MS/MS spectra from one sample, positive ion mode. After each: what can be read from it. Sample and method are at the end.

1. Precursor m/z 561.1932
104.8830:4 240.1013:3 279.2517:3 309.8231:3 399.1414:20[C20H24NaO7+] 531.1835:16[C25H32NaO11+ (loss of CH2O)] 561.1942:100[C26H34NaO12+ (precursor)]
Best ion formula, uncertain: C26H34NaO12+. Retention 122 s.

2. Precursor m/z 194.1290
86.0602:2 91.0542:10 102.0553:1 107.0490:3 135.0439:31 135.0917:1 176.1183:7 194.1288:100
Composition C10H16N3O+; not identified further. This scan alone may not settle the call. Retention 39 s.

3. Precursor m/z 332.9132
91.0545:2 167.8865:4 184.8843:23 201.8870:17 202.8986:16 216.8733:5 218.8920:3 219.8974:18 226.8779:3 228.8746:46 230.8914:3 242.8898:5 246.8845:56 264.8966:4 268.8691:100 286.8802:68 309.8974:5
Reads as inorganic or metal-containing ion. Retention 466 s.

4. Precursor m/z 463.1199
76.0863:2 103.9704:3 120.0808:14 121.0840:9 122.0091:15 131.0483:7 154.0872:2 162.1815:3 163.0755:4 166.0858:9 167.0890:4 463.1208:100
Low-mass fragments fit 120.0808 C8H10N+, 76.0863 C2H10N3+. Retention 36 s.

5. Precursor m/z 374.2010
85.0284:3 89.0596:40[C4H9O2+] 107.0704:4 116.0705:5 133.0859:23[C6H13O3+] 151.0964:4[C6H15O4+] 177.1121:6[C8H17O4+] 195.1225:100[C8H19O5+]
Tentatively OCCOCCOCCOCCOC1OC(CO)C(O)C(O)C1O or a related isomer (C14H28O10, [M+NH4]+). Likely class: Organooxygen compounds. Retention 35 s.
Chance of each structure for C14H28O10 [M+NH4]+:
  OCCOCCOCCOCCOC1OC(CO)C(O)C(O)C1O: 0.69
  not listed: 0.31

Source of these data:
Source: Cucumis melo and Bacillus subtilis
Mass spectrometer: Q Exactive
Preparation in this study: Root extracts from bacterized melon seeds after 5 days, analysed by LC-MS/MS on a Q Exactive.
Time: 5 days
Material: seed root
Genotype: bslA knockout
Setting: root position: mitad
Title: Bacterized roots 3
